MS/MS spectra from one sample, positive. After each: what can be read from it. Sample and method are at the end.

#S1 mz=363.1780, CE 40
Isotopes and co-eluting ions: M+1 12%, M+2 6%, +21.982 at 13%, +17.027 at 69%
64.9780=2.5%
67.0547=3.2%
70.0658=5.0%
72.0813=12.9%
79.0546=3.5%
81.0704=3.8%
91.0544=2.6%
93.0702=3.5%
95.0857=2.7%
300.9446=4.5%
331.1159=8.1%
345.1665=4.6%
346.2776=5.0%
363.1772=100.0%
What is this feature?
By mass alone: 95.0857 C7H11+, 93.0702 C7H9+, 91.0544 C7H7+, 81.0704 C6H9+, 79.0546 C6H7+, 72.0813 C4H10N+, 70.0658 C4H8N+, 67.0547 C5H7+. Commonly read as 91.0544 (benzyl or tropylium), 70.0658 (proline immonium), though other structures fit. Retention time: 5.8 min.

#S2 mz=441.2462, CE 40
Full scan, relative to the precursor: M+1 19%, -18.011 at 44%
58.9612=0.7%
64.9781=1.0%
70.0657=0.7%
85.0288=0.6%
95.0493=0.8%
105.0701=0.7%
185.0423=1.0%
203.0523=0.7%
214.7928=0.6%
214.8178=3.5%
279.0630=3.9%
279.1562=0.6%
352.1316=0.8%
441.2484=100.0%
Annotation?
By mass alone: 105.0701 C8H9+, 95.0493 C6H7O+, 85.0288 C4H5O2+, 70.0657 C4H8N+. Commonly read as 70.0657 (proline immonium), though other structures fit. Retention time: 5.8 min.

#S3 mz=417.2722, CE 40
107.0495=1.0% <C7H7O+>
117.0702=0.8% <C9H9+>
123.0443=0.8% <C7H7O2+>
145.0647=1.4% <C10H9O+>
167.0702=19.0% <C9H11O3+>
173.0601=2.7% <C11H9O2+>
181.0495=7.4% <C9H9O4+>
191.0699=1.0% <C11H11O3+>
233.0807=1.0%
301.1772=1.2% <C17H26NaO3+>
387.1434=2.3%
399.2610=2.8%
399.3209=1.1%
417.2757=100.0% <C22H38N2NaO4+ (precursor)>
Annotation?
C22H38N2NaO4+; most likely C22H38N2O4 as [M+Na]+. No structure assigned. Another ion of the same compound would help confirm this. (p = 0.72) The spectrum may be mixed. Retention time: 5.9 min.

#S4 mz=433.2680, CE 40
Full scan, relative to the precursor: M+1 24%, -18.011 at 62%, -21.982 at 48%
64.9781=0.5%
70.0657=0.5% <C4H8N+>
118.0865=3.4% <C5H12NO2+>
119.0895=0.7%
209.0904=0.5% <C8H14N2NaO3+>
215.9557=1.0%
215.9822=0.6%
301.1774=1.9%
317.1731=0.5% <C17H26NaO4+>
415.2574=4.2% <C22H36N2NaO4+>
415.3172=0.6%
416.2578=0.5%
433.2672=100.0% <C22H38N2NaO5+ (precursor)>
Which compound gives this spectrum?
Best ion formula, uncertain: C22H38N2NaO5+. Another ion of the same compound would help confirm this. (p = 0.78). Retention time: 5.9 min.

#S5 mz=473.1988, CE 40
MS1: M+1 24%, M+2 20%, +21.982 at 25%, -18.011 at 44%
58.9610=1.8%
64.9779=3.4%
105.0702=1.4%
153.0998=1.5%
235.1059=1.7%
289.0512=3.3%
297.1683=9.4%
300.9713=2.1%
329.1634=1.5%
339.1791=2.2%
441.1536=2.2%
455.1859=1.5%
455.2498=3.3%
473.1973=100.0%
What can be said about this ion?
Precursor loses C6H8O6 to 297.1683. By mass alone: 105.0702 C8H9+. Retention time: 5.9 min.

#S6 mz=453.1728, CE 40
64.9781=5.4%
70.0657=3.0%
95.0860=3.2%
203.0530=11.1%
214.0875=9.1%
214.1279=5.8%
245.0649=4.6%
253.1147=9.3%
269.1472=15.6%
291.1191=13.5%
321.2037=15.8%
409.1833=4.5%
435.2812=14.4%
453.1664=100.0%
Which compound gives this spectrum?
By mass alone: 95.0860 C7H11+, 70.0657 C4H8N+. Commonly read as 70.0657 (proline immonium), though other structures fit. The spectrum may be mixed. Retention time: 5.9 min.

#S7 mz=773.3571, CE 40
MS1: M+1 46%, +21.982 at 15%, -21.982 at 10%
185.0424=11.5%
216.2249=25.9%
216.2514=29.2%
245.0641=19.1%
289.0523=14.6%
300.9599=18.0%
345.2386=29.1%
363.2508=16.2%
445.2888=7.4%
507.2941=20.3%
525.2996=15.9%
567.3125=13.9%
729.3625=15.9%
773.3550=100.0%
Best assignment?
Best ion formula, uncertain: C35H58NaO17+. This scan alone may not settle the call. Retention time: 5.9 min.

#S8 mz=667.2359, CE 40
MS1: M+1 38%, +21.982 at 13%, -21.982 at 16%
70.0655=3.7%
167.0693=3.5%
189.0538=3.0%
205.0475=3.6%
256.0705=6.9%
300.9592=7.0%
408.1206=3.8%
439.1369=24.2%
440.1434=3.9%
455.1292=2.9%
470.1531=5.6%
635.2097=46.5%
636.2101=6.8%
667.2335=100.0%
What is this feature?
Precursor loses CH4O to 635.2097. By mass alone: 70.0655 C4H8N+. Retention time: 5.8 min.

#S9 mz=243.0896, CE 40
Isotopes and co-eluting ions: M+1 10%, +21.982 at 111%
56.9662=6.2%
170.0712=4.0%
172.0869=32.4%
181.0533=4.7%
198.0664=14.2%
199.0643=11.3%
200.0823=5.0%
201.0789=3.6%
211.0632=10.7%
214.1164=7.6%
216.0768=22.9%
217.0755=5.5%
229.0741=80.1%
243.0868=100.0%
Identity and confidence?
Precursor loses CH4O to 211.0632. By mass alone: 172.0869 C10H10N3+. Retention time: 5.9 min.

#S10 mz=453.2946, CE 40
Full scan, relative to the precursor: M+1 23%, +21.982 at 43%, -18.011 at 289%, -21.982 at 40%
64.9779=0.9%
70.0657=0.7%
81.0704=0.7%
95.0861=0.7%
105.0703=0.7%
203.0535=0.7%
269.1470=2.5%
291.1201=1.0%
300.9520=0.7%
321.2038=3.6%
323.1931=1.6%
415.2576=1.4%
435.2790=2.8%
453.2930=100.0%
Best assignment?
By mass alone: 105.0703 C8H9+, 95.0861 C7H11+, 81.0704 C6H9+, 70.0657 C4H8N+. Commonly read as 70.0657 (proline immonium), though other structures fit. Retention time: 5.8 min.

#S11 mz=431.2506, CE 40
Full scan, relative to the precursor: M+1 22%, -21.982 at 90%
70.0658=1.9% <C4H8N+>
95.0858=0.5% <C7H11+>
118.0863=1.1% <C5H12NO2+>
209.0908=0.7% <C8H14N2NaO3+>
215.1346=1.5%
215.1609=0.7%
299.1615=1.7%
345.1672=0.7% <C18H26NaO5+>
395.2908=1.2%
413.2439=4.7% <C22H34N2NaO4+>
413.3021=1.5%
431.2527=100.0% <C22H36N2NaO5+ (precursor)>
What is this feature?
Best ion formula, uncertain: C22H36N2NaO5+. Another ion of the same compound would help confirm this. (p = 0.79). Retention time: 5.8 min.

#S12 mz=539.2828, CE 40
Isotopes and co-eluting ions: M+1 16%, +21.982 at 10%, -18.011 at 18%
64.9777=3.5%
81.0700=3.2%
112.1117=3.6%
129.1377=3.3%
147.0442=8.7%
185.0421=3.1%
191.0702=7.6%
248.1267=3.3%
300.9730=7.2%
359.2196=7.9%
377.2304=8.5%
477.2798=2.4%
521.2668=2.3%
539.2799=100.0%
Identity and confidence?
Precursor loses C6H10O5 to 377.2304, C6H12O6 to 359.2196. By mass alone: 81.0700 C6H9+. Retention time: 5.9 min.

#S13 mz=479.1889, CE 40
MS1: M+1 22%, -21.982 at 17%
64.9781=4.6%
107.0856=2.0% <C8H11+>
133.1012=3.8% <C10H13+>
245.0628=2.8%
271.0422=2.5% <C9H12NaO8+>
289.0530=34.4% <C9H14NaO9+>
300.9384=2.5%
300.9787=3.5%
393.1865=3.3%
433.2470=4.4%
435.1994=14.7% <C21H32NaO8+>
447.2464=1.9%
461.2560=2.9%
479.1884=100.0% <C22H32NaO10+ (precursor)>
Annotation?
Best ion formula, uncertain: C22H32NaO10+. This scan alone may not settle the call. (p = 0.83). Retention time: 5.9 min.

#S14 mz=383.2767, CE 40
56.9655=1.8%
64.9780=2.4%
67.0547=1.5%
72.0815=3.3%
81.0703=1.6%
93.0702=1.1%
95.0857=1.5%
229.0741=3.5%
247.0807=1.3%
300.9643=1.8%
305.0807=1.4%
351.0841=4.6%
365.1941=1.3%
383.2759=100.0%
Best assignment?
By mass alone: 95.0857 C7H11+, 93.0702 C7H9+, 81.0703 C6H9+, 72.0815 C4H10N+, 67.0547 C5H7+. The spectrum may be mixed. Retention time: 5.8 min.

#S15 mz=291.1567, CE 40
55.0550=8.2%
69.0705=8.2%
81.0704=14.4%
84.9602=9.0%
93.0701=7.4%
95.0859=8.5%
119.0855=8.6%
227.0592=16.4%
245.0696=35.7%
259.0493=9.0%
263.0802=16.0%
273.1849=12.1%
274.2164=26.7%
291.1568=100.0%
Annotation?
C15H24NaO4+; most likely C15H24O4 as [M+Na]+. No structure assigned. The spectrum may be mixed. Retention time: 5.9 min.

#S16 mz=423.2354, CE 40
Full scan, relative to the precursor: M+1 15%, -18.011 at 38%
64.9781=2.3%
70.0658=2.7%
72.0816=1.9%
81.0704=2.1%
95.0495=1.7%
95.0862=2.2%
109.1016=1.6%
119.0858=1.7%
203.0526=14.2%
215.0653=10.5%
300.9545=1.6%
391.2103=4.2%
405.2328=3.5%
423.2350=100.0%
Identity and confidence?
Precursor loses CH4O to 391.2103. By mass alone: 119.0858 C9H11+, 109.1016 C8H13+, 95.0862 C7H11+, 95.0495 C6H7O+, 81.0704 C6H9+, 72.0816 C4H10N+, 70.0658 C4H8N+. Commonly read as 70.0658 (proline immonium), though other structures fit. Retention time: 5.8 min.

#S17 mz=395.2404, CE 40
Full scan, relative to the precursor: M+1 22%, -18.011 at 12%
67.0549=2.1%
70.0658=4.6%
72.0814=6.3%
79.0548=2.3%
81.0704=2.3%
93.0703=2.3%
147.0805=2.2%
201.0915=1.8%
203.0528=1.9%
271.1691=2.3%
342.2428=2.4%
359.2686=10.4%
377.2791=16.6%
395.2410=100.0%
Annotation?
By mass alone: 93.0703 C7H9+, 81.0704 C6H9+, 79.0548 C6H7+, 72.0814 C4H10N+, 70.0658 C4H8N+, 67.0549 C5H7+. Commonly read as 70.0658 (proline immonium), though other structures fit. Retention time: 5.9 min.

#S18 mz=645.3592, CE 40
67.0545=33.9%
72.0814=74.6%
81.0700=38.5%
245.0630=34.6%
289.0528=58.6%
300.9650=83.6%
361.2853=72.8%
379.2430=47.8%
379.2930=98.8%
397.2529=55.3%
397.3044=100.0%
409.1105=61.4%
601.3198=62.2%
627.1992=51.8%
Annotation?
By mass alone: 81.0700 C6H9+, 72.0814 C4H10N+, 67.0545 C5H7+. The spectrum may be mixed. Retention time: 5.8 min.

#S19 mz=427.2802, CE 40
64.9780=11.8%
70.0658=69.3% <C4H8N+>
72.0814=31.4% <C4H10N+>
88.0760=12.9% <C4H10NO+>
118.0865=49.2% <C5H12NO2+>
177.0547=15.2% <C10H9O3+>
326.2106=12.1% <C18H30O5+•>
355.2374=14.5% <C19H33NO5+•>
373.2481=55.4% <C22H33N2O3+>
391.2597=50.9% <C22H35N2O4+>
395.2418=32.6%
409.2161=16.2%
409.2693=57.5% <C22H37N2O5+>
427.2764=100.0% <C22H39N2O6+ (precursor)>
Identity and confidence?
Best ion formula, uncertain: C22H39N2O6+. (p = 0.50) The spectrum may be mixed. Retention time: 5.9 min.

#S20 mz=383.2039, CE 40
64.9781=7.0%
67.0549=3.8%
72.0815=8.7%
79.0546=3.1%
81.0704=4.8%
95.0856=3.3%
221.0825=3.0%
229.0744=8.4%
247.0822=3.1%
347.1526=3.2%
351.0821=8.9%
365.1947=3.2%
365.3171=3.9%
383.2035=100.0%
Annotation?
Precursor loses H2O to 365.1947. By mass alone: 95.0856 C7H11+, 81.0704 C6H9+, 79.0546 C6H7+, 72.0815 C4H10N+, 67.0549 C5H7+. The spectrum may be mixed. Retention time: 5.8 min.

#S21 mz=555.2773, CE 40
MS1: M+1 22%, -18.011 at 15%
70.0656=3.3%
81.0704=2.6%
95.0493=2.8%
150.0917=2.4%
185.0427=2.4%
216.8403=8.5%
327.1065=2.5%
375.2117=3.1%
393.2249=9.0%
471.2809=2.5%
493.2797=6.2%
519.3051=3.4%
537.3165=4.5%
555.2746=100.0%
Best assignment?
Precursor loses C6H10O5 to 393.2249. By mass alone: 150.0917 C9H12NO+, 95.0493 C6H7O+, 81.0704 C6H9+, 70.0656 C4H8N+. Commonly read as 70.0656 (proline immonium), though other structures fit. Retention time: 5.9 min.

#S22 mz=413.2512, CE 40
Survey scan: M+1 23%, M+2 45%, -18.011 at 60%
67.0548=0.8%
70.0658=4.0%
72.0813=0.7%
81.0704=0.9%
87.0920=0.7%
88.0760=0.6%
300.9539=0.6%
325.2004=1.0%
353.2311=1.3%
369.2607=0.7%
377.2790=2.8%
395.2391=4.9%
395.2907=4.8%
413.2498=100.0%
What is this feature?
Precursor loses C2H4O2 to 353.2311. By mass alone: 88.0760 C4H10NO+, 87.0920 C4H11N2+, 81.0704 C6H9+, 72.0813 C4H10N+, 70.0658 C4H8N+, 67.0548 C5H7+. Commonly read as 70.0658 (proline immonium), though other structures fit. Retention time: 5.9 min.

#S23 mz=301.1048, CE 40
81.0702=3.5% <C6H9+>
91.0545=3.3% <C7H7+>
93.0702=3.6% <C7H9+>
105.0699=3.7% <C8H9+>
107.0858=3.1% <C8H11+>
121.1010=2.9% <C9H13+>
145.1010=3.1% <C11H13+>
177.0552=3.6% <C10H9O3+>
181.0655=3.4% <C13H9O+>
226.0622=4.9%
241.0870=10.1% <C15H13O3+>
269.0807=10.2%
269.1351=7.0%
301.1046=100.0% <C15H18NaO5+ (precursor)>
What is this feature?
Best ion formula, uncertain: C15H18NaO5+. This scan alone may not settle the call. (p = 0.81) The spectrum may be mixed. Retention time: 5.9 min.

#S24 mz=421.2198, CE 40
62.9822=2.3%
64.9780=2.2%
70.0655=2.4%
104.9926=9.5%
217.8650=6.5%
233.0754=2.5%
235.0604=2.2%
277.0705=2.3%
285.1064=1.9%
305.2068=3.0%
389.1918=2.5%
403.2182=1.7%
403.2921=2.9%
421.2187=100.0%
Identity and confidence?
By mass alone: 70.0655 C4H8N+. Commonly read as 70.0655 (proline immonium), though other structures fit. The spectrum may be mixed. Retention time: 5.8 min.

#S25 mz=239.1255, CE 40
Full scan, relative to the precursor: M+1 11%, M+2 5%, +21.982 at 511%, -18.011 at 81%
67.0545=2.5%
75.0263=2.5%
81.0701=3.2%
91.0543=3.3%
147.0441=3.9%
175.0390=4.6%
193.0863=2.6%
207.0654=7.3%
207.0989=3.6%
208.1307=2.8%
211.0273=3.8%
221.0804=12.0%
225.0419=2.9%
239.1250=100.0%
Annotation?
Composition C11H20NaO4+; not identified further. Another ion of the same compound would help confirm this. Retention time: 5.8 min.

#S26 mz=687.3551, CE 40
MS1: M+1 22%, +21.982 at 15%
185.0428=7.0% <C6H10NaO5+>
203.0536=3.6% <C6H12NaO6+>
300.9388=2.4%
300.9813=4.6% <C8H6NaO11+>
343.1746=3.2% <C15H28NaO7+>
345.2391=10.3%
363.2495=4.9%
384.0467=2.4%
463.3163=2.7%
507.2924=2.4% <C26H44NaO8+>
525.3052=19.8% <C26H46NaO9+>
625.3497=4.2%
655.5880=2.3%
687.3577=100.0% <C32H56NaO14+ (precursor)>
What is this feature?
C32H56NaO14+; most likely C32H56O14 as [M+Na]+. No structure assigned. This scan alone may not settle the call. (p = 0.89). Retention time: 5.9 min.

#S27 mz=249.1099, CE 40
81.0705=2.5% <C6H9+>
91.0548=2.8% <C7H7+>
93.0701=2.9% <C7H9+>
95.0494=2.8% <C6H7O+>
119.0857=2.6% <C9H11+>
129.0701=3.9% <C10H9+>
131.0855=4.3% <C10H11+>
157.0651=2.6% <C11H9O+>
159.0804=6.2% <C11H11O+>
161.0965=2.4% <C11H13O+>
187.0757=3.2%
204.0784=2.5%
217.0820=4.9%
249.1113=100.0% <C12H18NaO4+ (precursor)>
What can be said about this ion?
C12H18NaO4+; most likely C12H18O4 as [M+Na]+. No structure assigned. Another ion of the same compound would help confirm this. (p = 0.73) The spectrum may be mixed. Retention time: 5.8 min.

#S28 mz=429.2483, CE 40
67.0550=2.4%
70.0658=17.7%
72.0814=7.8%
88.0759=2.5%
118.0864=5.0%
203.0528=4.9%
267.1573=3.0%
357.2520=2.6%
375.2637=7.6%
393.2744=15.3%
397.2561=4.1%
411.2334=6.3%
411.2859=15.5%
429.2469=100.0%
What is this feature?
By mass alone: 118.0864 C5H12NO2+, 88.0759 C4H10NO+, 72.0814 C4H10N+, 70.0658 C4H8N+, 67.0550 C5H7+. Commonly read as 70.0658 (proline immonium), though other structures fit. The spectrum may be mixed. Retention time: 5.8 min.

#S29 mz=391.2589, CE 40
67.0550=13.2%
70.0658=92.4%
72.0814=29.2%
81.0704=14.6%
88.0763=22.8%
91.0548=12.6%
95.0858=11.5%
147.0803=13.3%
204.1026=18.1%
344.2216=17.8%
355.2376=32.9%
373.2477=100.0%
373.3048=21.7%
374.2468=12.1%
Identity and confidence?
Precursor loses 2 H2O to 355.2376. By mass alone: 95.0858 C7H11+, 91.0548 C7H7+, 88.0763 C4H10NO+, 81.0704 C6H9+, 72.0814 C4H10N+, 70.0658 C4H8N+, 67.0550 C5H7+. Commonly read as 70.0658 (proline immonium), though other structures fit. The spectrum may be mixed. Retention time: 5.9 min.

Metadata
Source: Triticum aestivum
MS platform: Thermo Q Exactive HF-X Orbitrap
Strain: Zhoumai 22
Material: grain
Method: positive polarity, C18
Extract: 80% methanol
This injection: sample source: wheat grains; cultivar: ZM22
Study: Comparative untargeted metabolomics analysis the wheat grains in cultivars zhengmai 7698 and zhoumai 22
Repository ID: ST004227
